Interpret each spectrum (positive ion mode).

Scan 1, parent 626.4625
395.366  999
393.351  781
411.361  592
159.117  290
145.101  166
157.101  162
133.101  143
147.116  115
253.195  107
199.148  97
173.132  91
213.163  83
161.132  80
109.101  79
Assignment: Small ions: 173.132 C13H17+, 161.132 C12H17+, 159.117 C12H15+, 157.101 C12H13+, 147.116 C11H15+, 145.101 C11H13+, 133.101 C10H13+, 109.101 C8H13+. Formula: undetermined. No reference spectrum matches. Elutes at 387 s.

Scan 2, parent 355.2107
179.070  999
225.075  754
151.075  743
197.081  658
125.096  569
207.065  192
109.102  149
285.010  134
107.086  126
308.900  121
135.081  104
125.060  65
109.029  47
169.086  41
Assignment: Small ions: 135.081 C9H11O+, 125.096 C8H13O+, 125.060 C7H9O2+, 109.102 C8H13+, 107.086 C8H11+. Formula: undetermined. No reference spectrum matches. Elutes at 388 s.

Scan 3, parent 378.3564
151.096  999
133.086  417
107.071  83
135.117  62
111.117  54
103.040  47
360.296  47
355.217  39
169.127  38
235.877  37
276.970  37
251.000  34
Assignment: Small ions: 135.117 C10H15+, 133.086 C6H13O3+, 111.117 C8H15+, 107.071 C4H11O3+. Often a marker: 133.086 (polyethylene glycol unit); isomers are possible. Formula: undetermined. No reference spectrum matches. Elutes at 388 s.

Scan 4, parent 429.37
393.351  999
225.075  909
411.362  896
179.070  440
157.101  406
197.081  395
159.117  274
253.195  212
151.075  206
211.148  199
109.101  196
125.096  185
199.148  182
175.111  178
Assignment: Small ions: 159.117 C12H15+, 157.101 C12H13+, 125.096 C8H13O+, 109.101 C8H13+. Formula: undetermined. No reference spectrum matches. Elutes at 388 s.

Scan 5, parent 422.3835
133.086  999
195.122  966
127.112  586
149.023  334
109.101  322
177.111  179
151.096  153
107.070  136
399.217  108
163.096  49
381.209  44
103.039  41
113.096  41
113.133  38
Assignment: Small ions: 151.096 C6H15O4+, 133.086 C6H13O3+, 127.112 C8H15O+, 109.101 C8H13+, 107.070 C4H11O3+. Often a marker: 133.086 (polyethylene glycol unit); isomers are possible. Formula: undetermined. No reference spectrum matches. Elutes at 389 s.

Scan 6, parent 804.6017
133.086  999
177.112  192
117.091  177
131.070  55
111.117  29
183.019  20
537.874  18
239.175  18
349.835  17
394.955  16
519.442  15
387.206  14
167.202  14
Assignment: Small ions: 133.086 C6H13O3+, 131.070 C6H11O3+, 117.091 C6H13O2+. Often a marker: 133.086 (polyethylene glycol unit); isomers are possible. Formula: undetermined. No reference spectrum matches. Elutes at 389 s.

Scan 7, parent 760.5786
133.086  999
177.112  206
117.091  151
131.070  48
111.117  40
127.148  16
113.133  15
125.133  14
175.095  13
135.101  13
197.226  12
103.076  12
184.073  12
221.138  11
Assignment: Small ions: 133.086 C6H13O3+, 117.091 C6H13O2+. Often a marker: 133.086 (polyethylene glycol unit); isomers are possible. Formula: undetermined. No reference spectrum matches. Elutes at 389 s.

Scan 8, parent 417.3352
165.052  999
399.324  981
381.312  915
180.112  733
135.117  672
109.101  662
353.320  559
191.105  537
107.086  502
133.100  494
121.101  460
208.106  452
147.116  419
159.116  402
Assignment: Small ions: 159.116 C12H15+, 147.116 C11H15+, 135.117 C10H15+, 133.100 C10H13+, 109.101 C8H13+, 107.086 C8H11+. Formula: undetermined. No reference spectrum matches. Elutes at 390 s.

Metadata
Organisms in the study include: Homo sapiens, Felis catus
Acquired on: qExactive
Sample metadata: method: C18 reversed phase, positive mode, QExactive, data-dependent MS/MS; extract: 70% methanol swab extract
Data set: Fermentation Festival Samples GNPS
